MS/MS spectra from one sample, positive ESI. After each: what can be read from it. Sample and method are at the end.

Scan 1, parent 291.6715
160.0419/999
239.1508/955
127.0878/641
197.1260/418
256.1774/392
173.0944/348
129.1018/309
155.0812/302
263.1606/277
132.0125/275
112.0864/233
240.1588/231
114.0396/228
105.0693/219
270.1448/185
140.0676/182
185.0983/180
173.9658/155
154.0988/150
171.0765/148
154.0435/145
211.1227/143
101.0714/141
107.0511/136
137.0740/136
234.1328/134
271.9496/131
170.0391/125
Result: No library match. No confident formula. Eluted at 96 s.

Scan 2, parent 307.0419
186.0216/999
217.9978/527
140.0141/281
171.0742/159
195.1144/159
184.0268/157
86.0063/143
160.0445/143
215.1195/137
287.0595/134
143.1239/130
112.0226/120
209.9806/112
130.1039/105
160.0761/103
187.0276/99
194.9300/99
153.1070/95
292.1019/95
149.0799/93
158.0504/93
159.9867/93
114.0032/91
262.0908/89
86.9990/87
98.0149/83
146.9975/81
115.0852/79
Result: Likely formula C10H14N2O5S2 ([M+H]+, ion C10H15N2O5S2+). This scan alone may not settle the call. Eluted at 91 s.
Peak assignments: 209.9806 C9H6O2S2+•; 186.0216 C7H8NO3S+; 184.0268 C4H10NO5S+; 160.0761 C10H10NO+; 149.0799 C6H13O4+; 86.0063 C3H4NS+

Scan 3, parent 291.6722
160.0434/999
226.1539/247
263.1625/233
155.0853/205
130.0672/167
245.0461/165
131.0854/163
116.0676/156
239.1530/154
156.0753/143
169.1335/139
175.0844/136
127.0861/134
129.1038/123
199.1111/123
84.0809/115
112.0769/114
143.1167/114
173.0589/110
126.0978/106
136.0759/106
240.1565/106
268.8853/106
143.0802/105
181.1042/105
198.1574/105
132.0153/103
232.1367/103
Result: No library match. No confident formula. By mass alone: 84.0809 C5H10N+. Eluted at 91 s.

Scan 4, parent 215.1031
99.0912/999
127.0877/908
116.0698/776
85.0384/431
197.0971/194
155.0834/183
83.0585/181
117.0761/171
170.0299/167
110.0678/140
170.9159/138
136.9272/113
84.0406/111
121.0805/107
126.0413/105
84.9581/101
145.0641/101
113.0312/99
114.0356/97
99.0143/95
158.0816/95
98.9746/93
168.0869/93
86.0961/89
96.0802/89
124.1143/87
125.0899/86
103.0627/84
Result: Likely formula C9H14N2O4 ([M+H]+, ion C9H15N2O4+). Eluted at 79 s.

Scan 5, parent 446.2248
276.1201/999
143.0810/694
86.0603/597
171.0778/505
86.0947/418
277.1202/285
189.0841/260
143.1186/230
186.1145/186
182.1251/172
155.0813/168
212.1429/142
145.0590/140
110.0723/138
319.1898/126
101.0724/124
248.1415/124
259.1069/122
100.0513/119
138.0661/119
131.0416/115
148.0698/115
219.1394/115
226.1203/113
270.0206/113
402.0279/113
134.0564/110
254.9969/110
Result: Likely formula C18H31N5O8 ([M+H]+, ion C18H32N5O8+). This scan alone may not settle the call. Eluted at 98 s.
Candidates for C18H31N5O8 [M+H]+, with the chance of each: 0.07 CC(C)CC(NC(=O)CN)C(=O)N1CC(O)CC1C(=O)NCC(=O)NC(CO)C(=O)O (in silico); 0.03 CCC(C)C(NC(=O)CN)C(=O)N1CC(O)CC1C(=O)NCC(=O)NC(CO)C(=O)O (in silico); 0.90 something else
Peak assignments: 319.1898 C17H25N3O3+•; 248.1415 C15H20O3+•; 212.1429 C15H18N+; 186.1145 C12H14N2+•; 171.0778 C10H9N3+•; 155.0813 C7H11N2O2+; 143.1186 C7H15N2O+; 143.0810 C6H11N2O2+; 138.0661 C6H8N3O+; 134.0564 C3H8N3O3+; 100.0513 C3H6N3O+; 86.0603 C4H8NO+

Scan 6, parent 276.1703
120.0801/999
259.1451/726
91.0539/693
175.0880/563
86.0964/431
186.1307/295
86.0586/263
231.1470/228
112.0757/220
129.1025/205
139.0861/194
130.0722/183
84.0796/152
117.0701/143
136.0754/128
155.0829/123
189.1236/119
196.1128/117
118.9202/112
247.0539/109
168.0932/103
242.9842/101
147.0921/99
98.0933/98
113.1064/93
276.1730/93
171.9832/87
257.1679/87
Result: Ion formula probably C15H22N3O2+. Eluted at 85 s.
Candidates for C15H21N3O2 [M+H]+, with the chance of each: 0.39 3-(4-aminobutyl)-6-benzylpiperazine-2,5-dione, NCCCCC1NC(=O)C(Cc2ccccc2)NC1=O; 0.61 something else
Peak assignments: 276.1730 C15H22N3O2+ (precursor); 259.1451 C15H19N2O2+; 196.1128 C14H14N+; 168.0932 C13H12+•; 147.0921 C9H11N2+; 139.0861 C7H11N2O+; 136.0754 C8H10NO+; 129.1025 C6H13N2O+; 120.0801 C8H10N+; 117.0701 C9H9+; 113.1064 C6H13N2+; 112.0757 C6H10NO+; 91.0539 C7H7+; 86.0964 C5H12N+

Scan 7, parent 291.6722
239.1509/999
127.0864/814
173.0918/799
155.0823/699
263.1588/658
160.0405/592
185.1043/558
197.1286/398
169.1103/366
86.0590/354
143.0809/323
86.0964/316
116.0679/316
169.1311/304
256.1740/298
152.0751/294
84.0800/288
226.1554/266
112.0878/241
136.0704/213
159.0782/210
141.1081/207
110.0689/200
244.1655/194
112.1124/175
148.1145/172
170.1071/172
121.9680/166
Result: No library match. No confident formula. By mass alone: 86.0964 C5H12N+, 86.0590 C4H8NO+, 84.0800 C5H10N+. Commonly read as 86.0964 (leucine or isoleucine immonium), 84.0800 (lysine or pipecolate immonium), though other structures fit. Eluted at 98 s.

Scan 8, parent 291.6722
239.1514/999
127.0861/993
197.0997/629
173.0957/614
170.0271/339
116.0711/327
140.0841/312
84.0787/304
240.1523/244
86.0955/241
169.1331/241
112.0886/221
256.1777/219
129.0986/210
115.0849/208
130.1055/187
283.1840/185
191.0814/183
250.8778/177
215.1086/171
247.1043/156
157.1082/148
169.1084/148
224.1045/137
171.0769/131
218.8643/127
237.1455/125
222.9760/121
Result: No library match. No confident formula. By mass alone: 86.0955 C5H12N+. Commonly read as 86.0955 (leucine or isoleucine immonium), though other structures fit. Eluted at 99 s.

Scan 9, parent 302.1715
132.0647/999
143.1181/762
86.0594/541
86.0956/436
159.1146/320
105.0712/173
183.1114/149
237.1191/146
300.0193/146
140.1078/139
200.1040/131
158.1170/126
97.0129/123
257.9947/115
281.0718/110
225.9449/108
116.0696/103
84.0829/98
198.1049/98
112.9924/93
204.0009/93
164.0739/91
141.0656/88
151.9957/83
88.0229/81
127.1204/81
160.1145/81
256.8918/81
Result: Ion formula probably C13H24N3O5+. Eluted at 92 s.
Candidates for C13H23N3O5 [M+H]+, with the chance of each: 0.19 CC(C)CC(NC(=O)CN)C(=O)N1CC(O)CC1C(=O)O; 0.03 CCC(C)C(NC(=O)CN)C(=O)N1CC(O)CC1C(=O)O (in silico); 0.78 something else
Peak assignments: 183.1114 C9H15N2O2+; 158.1170 C8H16NO2+; 143.1181 C7H15N2O+; 141.0656 C6H9N2O2+; 140.1078 C8H14NO+; 132.0647 C5H10NO3+; 116.0696 C5H10NO2+; 97.0129 CH5O5+; 86.0956 C5H12N+; 86.0594 C4H8NO+

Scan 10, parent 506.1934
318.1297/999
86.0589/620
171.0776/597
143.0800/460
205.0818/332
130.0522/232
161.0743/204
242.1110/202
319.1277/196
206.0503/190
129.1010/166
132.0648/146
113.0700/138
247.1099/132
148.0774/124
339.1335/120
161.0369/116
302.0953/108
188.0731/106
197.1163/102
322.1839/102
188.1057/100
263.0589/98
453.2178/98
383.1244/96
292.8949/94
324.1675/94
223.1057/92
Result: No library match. No confident formula. By mass alone: 132.0648 C5H10NO3+, 86.0589 C4H8NO+. Eluted at 87 s.

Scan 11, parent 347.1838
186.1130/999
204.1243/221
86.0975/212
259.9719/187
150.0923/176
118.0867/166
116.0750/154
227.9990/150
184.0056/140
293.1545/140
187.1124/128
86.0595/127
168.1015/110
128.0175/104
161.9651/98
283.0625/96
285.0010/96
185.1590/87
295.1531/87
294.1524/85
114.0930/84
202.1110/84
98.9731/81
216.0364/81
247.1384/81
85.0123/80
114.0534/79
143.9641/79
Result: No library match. No confident formula. By mass alone: 118.0867 C5H12NO2+, 86.0975 C5H12N+, 86.0595 C4H8NO+. Commonly read as 86.0975 (leucine or isoleucine immonium), though other structures fit. Eluted at 83 s.

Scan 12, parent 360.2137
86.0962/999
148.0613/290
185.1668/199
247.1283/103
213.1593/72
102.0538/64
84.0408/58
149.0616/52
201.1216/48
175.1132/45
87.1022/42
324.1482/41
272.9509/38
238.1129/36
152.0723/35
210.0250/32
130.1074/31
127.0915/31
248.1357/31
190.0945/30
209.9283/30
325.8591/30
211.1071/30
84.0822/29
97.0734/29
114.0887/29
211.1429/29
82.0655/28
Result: The ion is C16H30N3O6+. This scan alone may not settle the call. Eluted at 93 s.
Candidates for C16H29N3O6 [M+H]+, with the chance of each: 0.11 Ile-Val-Glu, CCC(C)C(N)C(=O)NC(C(=O)NC(CCC(=O)O)C(=O)O)C(C)C; 0.08 Leu-Val-Glu, CC(C)CC(N)C(=O)NC(C(=O)NC(CCC(=O)O)C(=O)O)C(C)C; 0.08 Val-Ile-Glu, CCC(C)C(NC(=O)C(N)C(C)C)C(=O)NC(CCC(=O)O)C(=O)O; 0.05 Leu-Asp-Leu, CC(C)CC(N)C(=O)NC(CC(=O)O)C(=O)NC(CC(C)C)C(=O)O; 0.68 something else
Peak assignments: 247.1283 C10H19N2O5+; 213.1593 C11H21N2O2+; 148.0613 C5H10NO4+; 102.0538 C4H8NO2+; 86.0962 C5H12N+

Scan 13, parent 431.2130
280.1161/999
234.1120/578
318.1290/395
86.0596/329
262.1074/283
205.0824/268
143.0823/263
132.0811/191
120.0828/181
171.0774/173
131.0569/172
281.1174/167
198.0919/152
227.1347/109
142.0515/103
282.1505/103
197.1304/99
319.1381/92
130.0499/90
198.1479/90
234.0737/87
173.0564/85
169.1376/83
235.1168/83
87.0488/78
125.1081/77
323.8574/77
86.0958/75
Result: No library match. No confident formula. By mass alone: 132.0811 C9H10N+, 130.0499 C5H8NO3+, 125.1081 C7H13N2+, 86.0958 C5H12N+, 86.0596 C4H8NO+. Eluted at 90 s.

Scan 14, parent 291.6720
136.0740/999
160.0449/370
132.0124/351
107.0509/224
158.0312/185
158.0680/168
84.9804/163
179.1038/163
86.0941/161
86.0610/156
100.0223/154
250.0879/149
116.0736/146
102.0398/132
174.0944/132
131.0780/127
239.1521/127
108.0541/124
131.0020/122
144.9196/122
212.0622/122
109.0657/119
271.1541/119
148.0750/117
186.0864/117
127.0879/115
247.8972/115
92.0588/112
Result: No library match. No confident formula. By mass alone: 86.0610 C4H8NO+. Eluted at 88 s.

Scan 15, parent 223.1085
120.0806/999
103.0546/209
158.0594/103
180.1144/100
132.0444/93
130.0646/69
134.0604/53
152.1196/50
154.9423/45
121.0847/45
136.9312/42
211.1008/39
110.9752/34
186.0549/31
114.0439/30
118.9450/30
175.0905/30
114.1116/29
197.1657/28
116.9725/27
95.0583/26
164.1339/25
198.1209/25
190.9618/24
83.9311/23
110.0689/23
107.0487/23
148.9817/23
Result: Likely formula C11H14N2O3 ([M+H]+, ion C11H15N2O3+). Class: Carboxylic acids and derivatives. Eluted at 79 s.
Peak assignments: 158.0594 C10H8NO+; 134.0604 C8H8NO+; 132.0444 C8H6NO+; 130.0646 C9H8N+; 120.0806 C8H10N+; 103.0546 C8H7+

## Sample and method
Sample origin: Bacteroides eggerthii
Acquired on: maXis
Study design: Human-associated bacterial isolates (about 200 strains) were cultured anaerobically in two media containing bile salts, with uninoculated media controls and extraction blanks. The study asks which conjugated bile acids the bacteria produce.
Extract: methanol
Medium: fecal culture medium with bile salts
Time: 72 h anaerobic incubation
Strain: Bacteroides eggerthii 1_2_48FAA
Method: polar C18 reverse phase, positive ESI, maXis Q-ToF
Material: bacterial culture
Title: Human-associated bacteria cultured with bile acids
